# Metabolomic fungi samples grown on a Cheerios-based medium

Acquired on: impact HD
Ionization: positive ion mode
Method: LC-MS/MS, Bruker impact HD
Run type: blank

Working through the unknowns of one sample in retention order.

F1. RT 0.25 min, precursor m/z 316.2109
81.070 4
84.081 6 C5H10N+
85.065 4 C5H9O+
95.086 3
99.044 13 C5H7O2+
102.091 25 C5H12NO+
103.094 4
115.039 22 C5H7O3+
123.117 10 C9H15+
126.054 4
128.107 3
136.062 8
144.065 5 C6H10NO3+
149.061 2
159.065 49 C7H11O4+
160.069 3
176.092 19 C7H14NO4+
184.171 2
202.109 2
216.123 100 C10H18NO4+
217.127 10
316.212 23 C16H30NO5+ precursor
Result: Tentatively COC(=O)CCC(=O)OCCN1C(C)(C)CC(O)CC1(C)C or a related isomer (C16H29NO5, [M+H]+). Confidence 0.52.
Structure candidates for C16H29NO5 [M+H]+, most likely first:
  COC(=O)CCC(=O)OCCN1C(C)(C)CC(O)CC1(C)C 0.38
  C=C(CC(=O)OC)OOCCN1C(C)(C)CC(O)CC1(C)C 0.06
  COC(=O)CCC(=O)OCCN1C(C)(C)CCC(O)C1(C)C 0.03
  something else 0.53

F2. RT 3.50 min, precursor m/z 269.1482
79.057 8
84.081 17 C5H10N+
85.064 6 C5H9O+
91.053 9
95.086 8 C7H11+
96.044 6 C5H6NO+
96.080 100 C6H10N+
98.097 30 C6H12N+
105.046 6
105.070 8 C8H9+
107.046 6
109.066 7 C7H9O+
109.100 7 C8H13+
111.042 8
111.081 11 C7H11O+
112.075 6 C6H10NO+
117.073 6
121.066 10 C8H9O+
123.079 18
131.083 14
133.102 6 C10H13+
138.985 7
143.088 13
145.105 6
146.105 7
152.065 6
153.089 7
157.103 10
167.154 19 C10H19N2+
173.093 10 C7H13N2O3+ loss of C6H8O
195.149 95 C11H19N2O+ loss of C2H2O3
209.081 14
215.109 6
223.145 7 C12H19N2O2+ loss of CH2O2
241.154 85 C12H21N2O3+ loss of CO
242.159 8
Result: Tentative composition C13H21N2O4+. Confidence 0.64.

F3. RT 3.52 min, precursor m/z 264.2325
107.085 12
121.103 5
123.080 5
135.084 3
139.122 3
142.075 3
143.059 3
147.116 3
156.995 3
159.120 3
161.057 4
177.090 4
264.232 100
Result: Tentative composition C17H30NO+.

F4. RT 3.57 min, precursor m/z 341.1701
109.104 3
111.079 2
122.097 8 C8H12N+
123.081 2
132.078 3
135.082 3
137.058 2
138.090 4
138.129 5
147.116 3
150.090 8 C9H12NO+
156.101 3
159.061 2
163.074 3
168.102 100 C9H14NO2+
169.107 7
170.117 10 C9H16NO2+
178.089 7
183.111 3
184.134 12
196.100 4
209.077 4
210.223 2
221.164 8 C13H21N2O+
229.161 3
249.160 7 C14H21N2O2+ loss of C2H4O4
267.171 52 C14H23N2O3+ loss of C2H2O3
268.176 13
295.164 18 C15H23N2O4+ loss of CH2O2
313.177 37 C15H25N2O5+ loss of CO
314.182 8
323.161 7 C16H23N2O5+ loss of H2O
341.170 17 C16H25N2O6+ precursor
Result: Ion C16H25N2O6+, likely [M+H]+ of C16H24N2O6; structure open. Confidence 0.84.

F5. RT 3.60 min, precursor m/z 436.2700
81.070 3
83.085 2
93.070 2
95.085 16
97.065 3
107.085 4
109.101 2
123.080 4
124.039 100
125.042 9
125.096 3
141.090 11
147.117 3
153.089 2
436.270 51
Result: Tentative formulas, best first: C24H38NO6+, score 0.52. Assuming C24H38NO6+: peaks explained: 141.090 C8H13O2+, 123.080 C8H11O+, 107.085 C8H11+, 95.085 C7H11+. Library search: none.

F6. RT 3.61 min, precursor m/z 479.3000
85.067 11
107.086 15 C8H11+
109.067 12
109.103 10
113.059 17 C6H9O2+
121.065 12 C8H9O+
123.081 28 C8H11O+
133.100 18 C10H13+
159.080 14 C11H11O+
163.112 12 C11H15O+
175.111 14 C12H15O+
179.106 14 C11H15O2+
185.133 12 C14H17+
187.149 12 C14H19+
237.109 14
251.129 12 C14H19O4+
253.193 14 C19H25+
259.167 19
267.206 11
283.168 16
301.181 100 C19H25O3+
302.183 28
303.196 15 C19H27O3+
313.215 41 C21H29O2+
314.221 15
315.231 13 C21H31O2+
319.192 19 C19H27O4+
367.226 15 C24H31O3+
385.238 10 C24H33O4+ loss of C3H10O3
403.248 30 C24H35O5+ loss of C3H8O2
404.255 14
407.261 15
425.264 14
461.290 58 C27H41O6+ loss of H2O
462.295 19
463.307 13
Result: Tentative composition C27H43O7+. Confidence 0.80.

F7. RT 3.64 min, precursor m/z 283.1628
81.071 2
82.068 2
84.081 8 C5H10N+
91.054 5 C7H7+
93.070 3
98.095 5 C6H12N+
107.086 4
109.065 2
110.096 100 C7H12N+
111.099 7
112.112 9 C7H14N+
119.084 3
120.043 5 C7H6NO+
121.099 3
123.079 2
134.097 7 C9H12N+
137.095 3
139.076 3
144.100 4
145.100 3
146.026 3
148.038 2
149.100 3
161.047 3
181.170 5 C11H21N2+
183.108 3
190.076 2
203.072 2
209.164 35 C12H21N2O+ loss of C2H2O3
210.170 5
222.095 3
229.162 3
237.160 3
255.171 86 C13H23N2O3+ loss of CO
256.174 7
281.130 4
Result: Ion C14H23N2O4+, likely [M+H]+ of C14H22N2O4; structure open. Class: Carboxylic acids and derivatives. Confidence 0.82.

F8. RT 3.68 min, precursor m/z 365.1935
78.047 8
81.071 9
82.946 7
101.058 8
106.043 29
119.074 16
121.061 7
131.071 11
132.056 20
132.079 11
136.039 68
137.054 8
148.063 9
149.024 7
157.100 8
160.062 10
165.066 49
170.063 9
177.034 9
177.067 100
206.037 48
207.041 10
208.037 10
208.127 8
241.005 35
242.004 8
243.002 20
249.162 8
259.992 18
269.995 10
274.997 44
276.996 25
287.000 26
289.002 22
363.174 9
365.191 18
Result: Small ions: 81.071 C6H9+. No formula scored well. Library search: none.

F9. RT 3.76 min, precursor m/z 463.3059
81.070 6 C6H9+
85.065 11 C5H9O+
107.049 5 C7H7O+
109.065 6 C7H9O+
113.060 19 C6H9O2+
123.080 31 C8H11O+
135.117 6 C10H15+
153.040 5
157.101 10 C12H13+
163.112 7 C11H15O+
175.112 23 C12H15O+
187.149 17 C14H19+
197.133 5 C15H17+
209.132 5 C16H17+
227.144 6 C16H19O+
239.180 5 C18H23+
249.164 5 C19H21+
267.174 34
268.178 8
279.212 6
285.185 100 C19H25O2+
286.189 27
295.207 5
297.222 52 C21H29O+
298.226 9
303.195 18 C19H27O3+
351.232 11 C24H31O2+
387.254 19 C24H35O4+ loss of C3H8O2
388.258 6
391.263 9 C27H35O2+ loss of H8O4
409.274 20 C27H37O3+ loss of 3 H2O
410.280 6
427.287 12 C27H39O4+ loss of 2 H2O
445.295 56 C27H41O5+ loss of H2O
446.300 16
463.307 14 C27H43O6+ precursor
Result: Ion C27H43O6+, likely [M+H]+ of C27H42O6; structure open. Class: Steroids and steroid derivatives. Confidence 0.84.

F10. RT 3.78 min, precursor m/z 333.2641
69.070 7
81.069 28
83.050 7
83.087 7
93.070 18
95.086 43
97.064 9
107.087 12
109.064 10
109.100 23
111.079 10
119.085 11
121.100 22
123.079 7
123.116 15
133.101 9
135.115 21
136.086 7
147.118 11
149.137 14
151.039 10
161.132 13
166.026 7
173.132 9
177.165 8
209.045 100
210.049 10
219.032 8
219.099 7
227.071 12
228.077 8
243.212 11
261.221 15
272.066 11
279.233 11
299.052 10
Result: Mass differences fit 3 H2O to 279.233. Small ions: 147.118 C11H15+, 123.116 C9H15+, 119.085 C9H11+, 95.086 C7H11+, 93.070 C7H9+, 83.050 C5H7O+, 69.070 C5H9+. No formula scored well. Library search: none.

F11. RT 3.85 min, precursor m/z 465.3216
85.065 6 C5H9O+
109.064 10 C7H9O+
113.060 13 C6H9O2+
123.080 22 C8H11O+
135.081 11 C9H11O+
145.102 7 C11H13+
147.117 16 C11H15+
159.080 29 C11H11O+
159.118 7 C12H15+
171.115 10 C13H15+
173.133 12 C13H17+
185.131 8 C14H17+
187.114 6
187.149 7
199.147 7 C15H19+
251.179 34 C19H23+
252.185 7
269.190 100
270.194 19
281.227 44
282.229 10
287.201 63 C19H27O2+
288.204 12
299.236 28 C21H31O+
305.212 36 C19H29O3+
306.215 11
335.238 7 C24H31O+
389.268 13 C24H37O4+ loss of C3H8O2
393.277 11 C27H37O2+ loss of H8O4
394.284 8
411.291 23 C27H39O3+ loss of 3 H2O
412.293 10
429.298 14 C27H41O4+ loss of 2 H2O
447.309 57 C27H43O5+ loss of H2O
448.313 14
465.322 28 C27H45O6+ precursor
Result: Ion C27H45O6+, likely [M+H]+ of C27H44O6; structure open. Confidence 0.94.
Structure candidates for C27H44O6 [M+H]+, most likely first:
  atroviolacegenin, CC1C2C(CC3C4CC(O)C5CC(O)C(O)CC5(C)C4CCC32C)OC12CCC(CO)CO2 0.10
  something else 0.90

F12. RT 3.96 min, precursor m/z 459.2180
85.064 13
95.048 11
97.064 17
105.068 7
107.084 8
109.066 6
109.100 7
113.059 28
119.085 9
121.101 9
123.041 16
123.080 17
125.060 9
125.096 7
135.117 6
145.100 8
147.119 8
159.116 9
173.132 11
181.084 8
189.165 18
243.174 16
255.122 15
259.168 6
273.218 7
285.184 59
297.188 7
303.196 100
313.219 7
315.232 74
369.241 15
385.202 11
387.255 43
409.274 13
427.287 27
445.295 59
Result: Small ions: 135.117 C10H15+, 125.060 C7H9O2+, 121.101 C9H13+, 109.066 C7H9O+. No formula scored well. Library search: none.

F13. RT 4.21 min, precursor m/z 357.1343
105.071 5
107.090 8
109.066 6 C7H9O+
109.101 11 C8H13+
113.060 5 C6H9O2+
121.100 6 C9H13+
123.081 10 C8H11O+
133.099 6
137.060 6
137.096 10 C9H13O+
155.069 9 C8H11O3+
163.078 5
165.059 5
165.087 6
169.085 6 C9H13O3+
177.124 6
225.024 6
237.114 6
300.060 6
301.068 11 C16H13O6+ loss of C4H8
313.073 10
315.087 12 C17H15O6+ loss of C3H6
327.086 82 C18H15O6+ loss of C2H6
328.092 23
342.113 10
357.135 100 C20H21O6+ precursor
Result: Ion C20H21O6+, likely [M+H]+ of C20H20O6; structure open. Confidence 0.80.

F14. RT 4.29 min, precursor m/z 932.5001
105.046 2
116.049 5 C8H6N+
123.040 3
123.082 2
134.060 74 C8H8NO+
135.062 7
137.056 3
139.074 2
152.071 100 C8H10NO2+
153.074 9
197.081 3
203.180 4
205.157 3
209.079 2
267.160 2
311.141 2
369.196 2
383.194 2
415.304 2
425.209 2
428.155 9 C19H26NO10+
441.338 4
469.337 7 C23H49O9+
470.335 2
487.346 9
488.348 5
499.287 2
501.271 3
513.273 2
602.384 2
620.393 2
638.412 3
932.513 13
Result: Tentatively monodeglucosyl avenacin A-1, CNc1ccccc1C(=O)OC1CC2(C)C(O)CC3(C)C4(C)CCC5C(C)(CO)C(OC6OCC(O)C(O)C6OC6OC(CO)C(O)C(O)C6O)CCC5(C)C4CC4OC43C2CC1(C)C=O or a related isomer (C49H73NO16, [M+H]+). Class: Prenol lipids. Confidence 0.52.
Structure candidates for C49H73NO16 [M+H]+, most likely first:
  monodeglucosyl avenacin A-1, CNc1ccccc1C(=O)OC1CC2(C)C(O)CC3(C)C4(C)CCC5C(C)(CO)C(OC6OCC(O)C(O)C6OC6OC(CO)C(O)C(O)C6O)CCC5(C)C4CC4OC43C2CC1(C)C=O 0.13
  CNc1ccccc1C(=O)OC1CC2(C)C(O)CC3(C)C4(C)CCC5C(C)(CO)C(OC6OCC(OC7OC(CO)C(O)C(O)C7O)C(O)C6O)CCC5(C)C4CC4OC43C2CC1(C)C=O 0.06
  CNc1ccccc1C(=O)OC1CC2(C)C(O)CC3(C)C4(C)CCC5C(C)(C)C(OC6OCC(O)C(O)C6OC6OC(CO)C(O)C(O)C6O)CCC5(C)C4CC4OC43C2(O)CC1(C)C=O (in silico) 0.05
  something else 0.76

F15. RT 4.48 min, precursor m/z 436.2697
124.039 100 C6H6NO2+
125.041 5
346.158 35
347.160 9
348.154 14
349.148 4
392.164 3
Result: Tentative composition C22H39NNaO6+. This ion alone may not settle the call. Confidence 0.78.

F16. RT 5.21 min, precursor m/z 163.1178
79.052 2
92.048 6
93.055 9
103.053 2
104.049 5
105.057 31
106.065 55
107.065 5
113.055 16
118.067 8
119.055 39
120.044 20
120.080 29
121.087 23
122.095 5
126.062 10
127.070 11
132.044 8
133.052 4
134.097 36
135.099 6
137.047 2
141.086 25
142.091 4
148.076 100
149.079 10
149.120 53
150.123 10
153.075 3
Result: No formula scored well. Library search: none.
